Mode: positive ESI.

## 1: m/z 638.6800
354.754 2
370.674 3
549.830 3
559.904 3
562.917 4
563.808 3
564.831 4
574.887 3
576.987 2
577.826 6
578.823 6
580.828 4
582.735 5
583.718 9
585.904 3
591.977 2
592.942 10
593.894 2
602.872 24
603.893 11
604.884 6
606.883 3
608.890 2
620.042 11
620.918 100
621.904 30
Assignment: Tentative composition C42H88NO2+. This scan alone may not settle the call. It comes off at 4026 s.

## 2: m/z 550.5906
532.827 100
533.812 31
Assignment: Tentative composition C37H76NO+. This scan alone may not settle the call. It comes off at 4027 s.

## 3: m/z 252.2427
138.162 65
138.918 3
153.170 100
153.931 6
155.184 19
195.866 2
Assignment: The ion is C15H30N3+. This scan alone may not settle the call. Some main peaks are unassigned, so the spectrum may be mixed. It comes off at 4028 s.

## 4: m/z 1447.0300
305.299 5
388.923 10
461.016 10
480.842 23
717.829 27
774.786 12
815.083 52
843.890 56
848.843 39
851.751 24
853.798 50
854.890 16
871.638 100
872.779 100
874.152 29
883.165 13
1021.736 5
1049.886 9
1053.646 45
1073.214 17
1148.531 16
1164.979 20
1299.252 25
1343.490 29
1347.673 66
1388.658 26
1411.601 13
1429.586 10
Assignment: Tentative composition C79H150NO17P2+. Another ion of the same compound would help confirm this. Some main peaks are unassigned, so the spectrum may be mixed. It comes off at 4030 s.

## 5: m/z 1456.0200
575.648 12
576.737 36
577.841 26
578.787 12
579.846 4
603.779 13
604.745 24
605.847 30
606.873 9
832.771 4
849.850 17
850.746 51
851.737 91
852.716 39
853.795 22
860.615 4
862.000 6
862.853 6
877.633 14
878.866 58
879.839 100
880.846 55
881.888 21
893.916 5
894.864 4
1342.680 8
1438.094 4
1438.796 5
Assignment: Tentative composition C81H149O17P2+. Another ion of the same compound would help confirm this. Some main peaks are unassigned, so the spectrum may be mixed. It comes off at 4030 s.

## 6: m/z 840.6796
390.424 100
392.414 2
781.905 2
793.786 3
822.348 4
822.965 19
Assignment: The ion is C49H95NO7P+. This scan alone may not settle the call. It comes off at 4031 s.

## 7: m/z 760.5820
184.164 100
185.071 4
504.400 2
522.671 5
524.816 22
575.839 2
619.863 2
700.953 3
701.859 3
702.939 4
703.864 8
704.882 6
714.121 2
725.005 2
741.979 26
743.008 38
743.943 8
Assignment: Tentative composition C42H83NO8P+. Some main peaks are unassigned, so the spectrum may be mixed. It comes off at 4038 s.

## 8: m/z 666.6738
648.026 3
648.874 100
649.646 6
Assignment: Tentative composition C43H88NO3+. Some main peaks are unassigned, so the spectrum may be mixed. It comes off at 4038 s.

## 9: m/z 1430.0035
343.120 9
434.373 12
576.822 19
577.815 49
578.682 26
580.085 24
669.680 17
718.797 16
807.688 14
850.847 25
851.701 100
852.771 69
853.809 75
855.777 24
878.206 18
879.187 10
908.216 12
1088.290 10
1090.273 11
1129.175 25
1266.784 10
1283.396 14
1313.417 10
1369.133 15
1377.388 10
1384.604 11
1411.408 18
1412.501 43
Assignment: Tentative composition C79H147O17P2+. Another ion of the same compound would help confirm this. Some main peaks are unassigned, so the spectrum may be mixed. It comes off at 4045 s.

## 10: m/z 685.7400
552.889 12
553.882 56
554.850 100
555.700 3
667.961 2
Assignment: Likely inorganic or metal-containing ion. This scan alone may not settle the call. It comes off at 4050 s.

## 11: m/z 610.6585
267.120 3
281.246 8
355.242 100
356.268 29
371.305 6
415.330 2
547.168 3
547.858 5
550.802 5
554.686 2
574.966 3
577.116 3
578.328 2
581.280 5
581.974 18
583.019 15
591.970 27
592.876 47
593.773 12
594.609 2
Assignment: Likely siloxane background ion. This scan alone may not settle the call. It comes off at 4053 s.

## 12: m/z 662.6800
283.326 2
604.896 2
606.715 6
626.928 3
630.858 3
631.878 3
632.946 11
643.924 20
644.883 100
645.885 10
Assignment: Tentative composition C44H88NO2+. This scan alone may not settle the call. It comes off at 4057 s.

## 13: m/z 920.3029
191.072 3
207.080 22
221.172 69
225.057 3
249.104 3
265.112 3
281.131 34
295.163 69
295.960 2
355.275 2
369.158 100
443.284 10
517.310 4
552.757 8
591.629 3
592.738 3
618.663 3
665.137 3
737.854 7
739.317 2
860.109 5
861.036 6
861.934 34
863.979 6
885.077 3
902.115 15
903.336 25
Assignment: Tentative composition C39H54NO24+. This scan alone may not settle the call. It comes off at 4060 s.
Fragment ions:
- 207.080: C15H11O+
- 281.131: C22H17+
- 369.158: C21H23NO5+•
- 443.284: C20H43O10+

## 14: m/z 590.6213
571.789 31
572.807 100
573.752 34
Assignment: Tentative composition C40H80NO+. It comes off at 4068 s.

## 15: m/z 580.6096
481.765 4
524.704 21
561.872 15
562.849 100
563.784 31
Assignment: Likely inorganic or metal-containing ion. This scan alone may not settle the call. It comes off at 4069 s.

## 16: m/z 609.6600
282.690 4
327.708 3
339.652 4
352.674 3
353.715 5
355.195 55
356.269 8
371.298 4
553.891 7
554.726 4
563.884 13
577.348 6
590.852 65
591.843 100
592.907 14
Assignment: Likely inorganic or metal-containing ion. This scan alone may not settle the call. It comes off at 4069 s.

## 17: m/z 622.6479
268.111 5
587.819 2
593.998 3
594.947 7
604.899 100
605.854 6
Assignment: Tentative composition C41H84NO2+. Some main peaks are unassigned, so the spectrum may be mixed. It comes off at 4072 s.

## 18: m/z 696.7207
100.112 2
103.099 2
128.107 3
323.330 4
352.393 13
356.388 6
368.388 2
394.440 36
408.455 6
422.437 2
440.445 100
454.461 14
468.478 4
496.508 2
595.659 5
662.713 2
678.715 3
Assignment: Candidate ion formulas, none certain: C45H94NO3+, score 0.52. Under C45H94NO3+: peaks explained: 468.478 C30H62NO2+, 454.461 C29H60NO2+, 440.445 C28H58NO2+, 408.455 C28H58N+, 394.440 C27H56N+, 356.388 C23H50NO+, 352.393 C24H50N+, 323.330 C22H43O+. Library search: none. It comes off at 4074 s.

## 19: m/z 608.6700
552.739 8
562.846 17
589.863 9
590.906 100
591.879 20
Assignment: Tentative composition C41H86NO+. This scan alone may not settle the call. It comes off at 4080 s.

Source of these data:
Species: Homo sapiens
Mass spectrometer: LTQ Orbitrap Velos
Preparation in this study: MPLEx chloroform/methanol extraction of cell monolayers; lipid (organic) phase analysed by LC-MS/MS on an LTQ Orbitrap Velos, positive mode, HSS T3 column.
Sample: time: 48 h; material: primary human airway epithelial cells; treatment: icMERS-CoV infection; method: lipidomics LC-MS/MS positive mode, HSS T3 column, LTQ Orbitrap Velos
Study: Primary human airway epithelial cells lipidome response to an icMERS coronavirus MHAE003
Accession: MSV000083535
